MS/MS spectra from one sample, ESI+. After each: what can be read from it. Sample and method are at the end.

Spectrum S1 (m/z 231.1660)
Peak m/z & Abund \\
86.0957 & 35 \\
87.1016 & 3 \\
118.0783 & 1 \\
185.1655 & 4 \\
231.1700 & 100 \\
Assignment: Tentatively H-Ile-Val-OH, CCC(C)C(N)C(=O)NC(C(=O)O)C(C)C or a related isomer (C11H22N2O3, [M+H]+). Likely class: Carboxylic acids and derivatives. Retention 1.5 min.
Candidates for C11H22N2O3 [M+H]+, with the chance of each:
H-Ile-Val-OH, CCC(C)C(N)C(=O)NC(C(=O)O)C(C)C, p=50%
Leucylvaline, CC(C)CC(N)C(=O)NC(C(=O)O)C(C)C, p=6%
something else, p=44%

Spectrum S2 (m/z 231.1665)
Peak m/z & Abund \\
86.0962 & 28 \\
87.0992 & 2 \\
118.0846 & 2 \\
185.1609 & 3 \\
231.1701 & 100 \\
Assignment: Tentatively H-Ile-Val-OH, CCC(C)C(N)C(=O)NC(C(=O)O)C(C)C or a related isomer (C11H22N2O3, [M+H]+). Likely class: Carboxylic acids and derivatives. Retention 1.5 min.
Candidates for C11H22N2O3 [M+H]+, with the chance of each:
H-Ile-Val-OH, CCC(C)C(N)C(=O)NC(C(=O)O)C(C)C, p=50%
Leucylvaline, CC(C)CC(N)C(=O)NC(C(=O)O)C(C)C, p=6%
something else, p=44%

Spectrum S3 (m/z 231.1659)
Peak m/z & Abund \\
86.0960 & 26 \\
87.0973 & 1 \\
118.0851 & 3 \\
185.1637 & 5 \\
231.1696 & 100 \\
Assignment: Mass differences fit CH2O2 to 185.1637. Tentatively H-Ile-Val-OH, CCC(C)C(N)C(=O)NC(C(=O)O)C(C)C or a related isomer (C11H22N2O3, [M+H]+). Likely class: Carboxylic acids and derivatives. Retention 1.5 min.
Candidates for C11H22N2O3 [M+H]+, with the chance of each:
H-Ile-Val-OH, CCC(C)C(N)C(=O)NC(C(=O)O)C(C)C, p=50%
Leucylvaline, CC(C)CC(N)C(=O)NC(C(=O)O)C(C)C, p=6%
something else, p=44%

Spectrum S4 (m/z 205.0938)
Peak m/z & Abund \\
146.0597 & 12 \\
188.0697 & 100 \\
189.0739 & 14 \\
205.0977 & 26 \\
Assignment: Mass differences fit NH3 to 188.0697. Likely Tryptophan, NC(Cc1c[nH]c2ccccc12)C(=O)O (C11H12N2O2, [M+H]+). Likely class: Indoles and derivatives. Retention 1.6 min.
Candidates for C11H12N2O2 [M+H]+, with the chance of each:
Tryptophan, NC(Cc1c[nH]c2ccccc12)C(=O)O, p=83%
something else, p=17%

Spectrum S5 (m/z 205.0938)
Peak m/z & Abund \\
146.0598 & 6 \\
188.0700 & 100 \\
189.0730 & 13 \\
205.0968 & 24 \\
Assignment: Mass differences fit NH3 to 188.0700. Ion C11H13N2O2+, likely [M+H]+ of C11H12N2O2; structure open. Retention 1.6 min.
Candidates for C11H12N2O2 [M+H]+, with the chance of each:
2-(1H-indol-3-ylmethylamino)acetic acid, O=C(O)CNCc1c[nH]c2ccccc12, p=13%
Tryptophan, NC(Cc1c[nH]c2ccccc12)C(=O)O, p=5%
something else, p=82%

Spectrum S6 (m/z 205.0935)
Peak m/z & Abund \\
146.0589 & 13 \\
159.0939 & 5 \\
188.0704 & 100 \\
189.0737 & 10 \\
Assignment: Likely Tryptophan, NC(Cc1c[nH]c2ccccc12)C(=O)O (C11H12N2O2, [M+H]+). Likely class: Indoles and derivatives. Retention 1.7 min.
Candidates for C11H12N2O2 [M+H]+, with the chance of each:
Tryptophan, NC(Cc1c[nH]c2ccccc12)C(=O)O, p=84%
something else, p=16%

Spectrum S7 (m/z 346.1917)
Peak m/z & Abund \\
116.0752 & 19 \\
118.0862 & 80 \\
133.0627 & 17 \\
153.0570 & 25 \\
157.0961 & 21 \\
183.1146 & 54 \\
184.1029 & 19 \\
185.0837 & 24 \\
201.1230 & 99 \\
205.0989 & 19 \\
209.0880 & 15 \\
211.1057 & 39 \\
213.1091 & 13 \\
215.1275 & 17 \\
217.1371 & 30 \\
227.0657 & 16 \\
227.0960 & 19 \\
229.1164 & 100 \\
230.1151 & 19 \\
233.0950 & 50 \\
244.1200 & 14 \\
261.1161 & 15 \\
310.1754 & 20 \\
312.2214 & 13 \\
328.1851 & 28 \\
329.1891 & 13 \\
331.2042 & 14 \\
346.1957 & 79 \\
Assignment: Mass differences fit H2O to 328.1851, 2 H2O to 310.1754. Small ions: 118.0862 C5H12NO2+. Retention 1.9 min.

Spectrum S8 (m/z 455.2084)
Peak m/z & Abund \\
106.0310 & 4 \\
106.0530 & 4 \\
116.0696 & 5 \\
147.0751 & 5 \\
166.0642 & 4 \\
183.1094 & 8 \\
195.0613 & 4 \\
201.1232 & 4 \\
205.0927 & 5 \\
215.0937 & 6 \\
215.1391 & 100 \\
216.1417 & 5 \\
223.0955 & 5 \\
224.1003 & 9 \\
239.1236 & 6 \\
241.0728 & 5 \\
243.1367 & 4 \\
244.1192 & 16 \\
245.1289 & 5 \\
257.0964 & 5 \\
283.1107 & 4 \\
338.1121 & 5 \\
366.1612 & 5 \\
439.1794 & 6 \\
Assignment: Tentative formulas, best first: C24H31N4O3S+ (score 0.10, explains 96%). Retention 2.2 min.

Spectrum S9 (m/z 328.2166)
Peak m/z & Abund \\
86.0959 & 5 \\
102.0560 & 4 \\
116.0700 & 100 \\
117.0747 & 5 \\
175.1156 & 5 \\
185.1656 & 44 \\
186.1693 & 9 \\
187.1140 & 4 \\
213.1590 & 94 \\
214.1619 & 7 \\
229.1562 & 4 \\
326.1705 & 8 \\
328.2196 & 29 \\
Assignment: Tentatively Ile-Val-Pro, CCC(C)C(N)C(=O)NC(C(=O)N1CCCC1C(=O)O)C(C)C or a related isomer (C16H29N3O4, [M+H]+). Likely class: Carboxylic acids and derivatives. Retention 2.2 min.
Candidates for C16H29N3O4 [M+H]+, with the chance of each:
Val-Leu-Pro, CC(C)CC(NC(=O)C(N)C(C)C)C(=O)N1CCCC1C(=O)O, p=29%
Val-Ile-Pro, CCC(C)C(NC(=O)C(N)C(C)C)C(=O)N1CCCC1C(=O)O, p=14%
Ile-Val-Pro, CCC(C)C(N)C(=O)NC(C(=O)N1CCCC1C(=O)O)C(C)C, p=6%
Leu-Val-Pro, CC(C)CC(N)C(=O)NC(C(=O)N1CCCC1C(=O)O)C(C)C, p=5%
something else, p=46%

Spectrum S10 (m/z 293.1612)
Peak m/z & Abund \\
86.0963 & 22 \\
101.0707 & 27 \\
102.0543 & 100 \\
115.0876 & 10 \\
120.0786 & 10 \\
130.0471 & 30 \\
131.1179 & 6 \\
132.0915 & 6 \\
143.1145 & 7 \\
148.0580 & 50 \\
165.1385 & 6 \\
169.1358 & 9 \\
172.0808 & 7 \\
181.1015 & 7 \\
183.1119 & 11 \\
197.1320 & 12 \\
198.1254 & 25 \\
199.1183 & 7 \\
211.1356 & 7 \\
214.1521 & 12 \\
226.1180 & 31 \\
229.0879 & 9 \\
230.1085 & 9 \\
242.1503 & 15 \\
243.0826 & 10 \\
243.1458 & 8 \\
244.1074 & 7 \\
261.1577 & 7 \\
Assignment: Small ions: 115.0876 C5H11N2O+, 102.0543 C4H8NO2+, 101.0707 C4H9N2O+, 86.0963 C5H12N+. Retention 2.6 min.

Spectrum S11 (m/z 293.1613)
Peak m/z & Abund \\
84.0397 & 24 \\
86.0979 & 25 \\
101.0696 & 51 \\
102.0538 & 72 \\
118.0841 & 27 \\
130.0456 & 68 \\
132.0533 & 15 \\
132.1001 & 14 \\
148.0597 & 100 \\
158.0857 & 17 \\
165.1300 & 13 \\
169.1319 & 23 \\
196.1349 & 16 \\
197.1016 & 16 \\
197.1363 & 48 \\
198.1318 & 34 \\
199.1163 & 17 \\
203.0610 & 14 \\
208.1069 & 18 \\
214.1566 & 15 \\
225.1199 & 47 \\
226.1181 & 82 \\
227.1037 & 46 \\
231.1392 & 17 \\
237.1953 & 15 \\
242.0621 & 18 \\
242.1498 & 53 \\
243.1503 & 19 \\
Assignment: Small ions: 102.0538 C4H8NO2+, 101.0696 C4H9N2O+, 86.0979 C5H12N+. Retention 2.6 min.

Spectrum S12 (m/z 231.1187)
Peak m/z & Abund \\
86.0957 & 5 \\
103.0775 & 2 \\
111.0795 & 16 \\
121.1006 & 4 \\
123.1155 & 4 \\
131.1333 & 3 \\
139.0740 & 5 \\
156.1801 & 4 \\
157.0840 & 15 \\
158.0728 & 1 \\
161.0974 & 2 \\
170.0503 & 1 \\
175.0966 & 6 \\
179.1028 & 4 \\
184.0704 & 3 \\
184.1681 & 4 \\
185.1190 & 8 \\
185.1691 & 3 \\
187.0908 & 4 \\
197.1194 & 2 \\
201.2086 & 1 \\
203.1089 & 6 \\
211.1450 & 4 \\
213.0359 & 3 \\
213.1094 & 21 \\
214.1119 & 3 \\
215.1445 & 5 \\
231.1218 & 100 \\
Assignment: Mass differences fit H2O to 213.1094. Small ions: 86.0957 C5H12N+. Retention 2.8 min.

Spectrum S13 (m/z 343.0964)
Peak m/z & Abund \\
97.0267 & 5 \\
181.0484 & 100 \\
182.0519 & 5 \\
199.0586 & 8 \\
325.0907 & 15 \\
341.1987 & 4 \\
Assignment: Mass differences fit H2O to 325.0907, C6H10O5 to 181.0484. Tentatively COc1cc(C(=O)OCC2OC(O)C(O)C(O)C2O)cc(OC)c1O or a related isomer (C15H20O10, [M+H-H2O]+). Retention 3.1 min.
Candidates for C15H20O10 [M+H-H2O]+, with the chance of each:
COc1cc(C(=O)OCC2OC(O)C(O)C(O)C2O)cc(OC)c1O, p=57%
Benzoic acid + 1O, 2MeO, O-Hex, COc1cc(C(=O)OC2OC(CO)C(O)C(O)C2O)cc(OC)c1O, p=4%
something else, p=39%

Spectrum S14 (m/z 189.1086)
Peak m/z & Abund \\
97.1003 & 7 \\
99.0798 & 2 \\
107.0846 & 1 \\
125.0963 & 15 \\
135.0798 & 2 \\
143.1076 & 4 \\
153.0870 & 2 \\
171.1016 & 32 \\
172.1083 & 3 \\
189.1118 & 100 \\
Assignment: Likely Azelaic acid, O=C(O)CCCCCCCC(=O)O (C9H16O4, [M+H]+). Likely class: Fatty Acyls. Retention 3.3 min.
Candidates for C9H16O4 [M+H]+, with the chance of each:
Azelaic acid, O=C(O)CCCCCCCC(=O)O, p=70%
something else, p=30%

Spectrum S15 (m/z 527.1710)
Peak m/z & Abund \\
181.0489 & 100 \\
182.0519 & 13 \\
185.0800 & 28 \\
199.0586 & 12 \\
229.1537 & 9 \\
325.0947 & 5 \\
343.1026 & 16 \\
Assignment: Tentatively COc1cc(C(=O)OCC2OC(Oc3cc(OC)c(OC)c(OC)c3)C(O)C(O)C2O)cc(OC)c1O or a related isomer (C24H30O13, [M+H]+). Likely class: Tannins. Retention 3.4 min.
Candidates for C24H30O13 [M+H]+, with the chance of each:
COc1cc(C(=O)OCC2OC(Oc3cc(OC)c(OC)c(OC)c3)C(O)C(O)C2O)cc(OC)c1O, p=12%
COc1cc(OC)c(OC2OC(COC(=O)c3cc(OC)c(O)c(OC)c3)C(O)C(O)C2O)c(OC)c1 (in silico), p=4%
something else, p=84%

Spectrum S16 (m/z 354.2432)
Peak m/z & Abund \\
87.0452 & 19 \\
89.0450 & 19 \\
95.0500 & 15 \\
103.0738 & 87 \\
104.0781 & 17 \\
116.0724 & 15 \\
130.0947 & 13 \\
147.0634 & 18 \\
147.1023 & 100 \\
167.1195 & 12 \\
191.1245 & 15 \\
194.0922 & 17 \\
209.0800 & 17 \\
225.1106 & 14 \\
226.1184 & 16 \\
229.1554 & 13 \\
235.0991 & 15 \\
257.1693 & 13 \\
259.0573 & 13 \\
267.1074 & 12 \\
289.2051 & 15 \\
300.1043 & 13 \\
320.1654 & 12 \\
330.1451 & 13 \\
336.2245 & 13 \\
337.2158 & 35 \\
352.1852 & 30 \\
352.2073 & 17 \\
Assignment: Small ions: 116.0724 C5H10NO2+, 87.0452 C4H7O2+. Retention 3.5 min.

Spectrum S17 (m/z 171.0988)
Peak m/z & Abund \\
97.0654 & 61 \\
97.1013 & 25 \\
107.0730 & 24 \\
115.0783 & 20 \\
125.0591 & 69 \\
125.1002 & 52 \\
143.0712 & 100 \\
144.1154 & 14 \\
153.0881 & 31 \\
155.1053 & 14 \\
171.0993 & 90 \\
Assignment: Mass differences fit C2H6O to 125.0591. Tentative formulas, best first: C9H15O3+ (score 0.79, explains 51%). Retention 3.6 min.

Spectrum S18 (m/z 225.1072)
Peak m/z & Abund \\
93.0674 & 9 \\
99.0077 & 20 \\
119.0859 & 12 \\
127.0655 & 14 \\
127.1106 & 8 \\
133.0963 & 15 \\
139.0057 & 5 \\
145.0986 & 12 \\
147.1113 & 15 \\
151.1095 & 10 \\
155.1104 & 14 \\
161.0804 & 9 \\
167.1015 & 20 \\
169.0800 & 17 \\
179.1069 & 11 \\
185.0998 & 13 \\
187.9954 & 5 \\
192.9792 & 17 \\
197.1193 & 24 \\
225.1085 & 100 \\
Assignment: Mass differences fit C2H2O3 to 151.1095, C5H8O4 to 93.0674. Small ions: 133.0963 C5H13N2O2+. Retention 3.7 min.

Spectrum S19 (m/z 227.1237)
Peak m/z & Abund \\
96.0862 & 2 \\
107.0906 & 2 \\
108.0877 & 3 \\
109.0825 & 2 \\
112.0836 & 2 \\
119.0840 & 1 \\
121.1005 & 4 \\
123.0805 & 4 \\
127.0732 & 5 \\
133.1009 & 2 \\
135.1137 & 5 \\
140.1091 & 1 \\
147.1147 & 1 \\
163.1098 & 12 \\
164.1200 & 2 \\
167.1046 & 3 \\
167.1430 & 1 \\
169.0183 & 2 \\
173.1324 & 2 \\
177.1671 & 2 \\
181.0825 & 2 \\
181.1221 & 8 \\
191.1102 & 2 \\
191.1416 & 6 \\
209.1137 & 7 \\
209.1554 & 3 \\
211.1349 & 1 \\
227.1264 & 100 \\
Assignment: Mass differences fit H2O to 209.1137, C2H6O to 181.0825, C2H4O2 to 167.1046, CH2O2 + H2O to 163.1098. Tentative composition C10H20NaO4+. Retention 3.8 min.

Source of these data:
Organism or sample type: Mus musculus
Instrument: maXis
Preparation in this study: Mouse samples and SA113 culture extracts (EtOAc/CHCl3 or MeOH) analysed by LC-MS on a maXis qTOF instrument.
Sample metadata: group: G1
Dataset: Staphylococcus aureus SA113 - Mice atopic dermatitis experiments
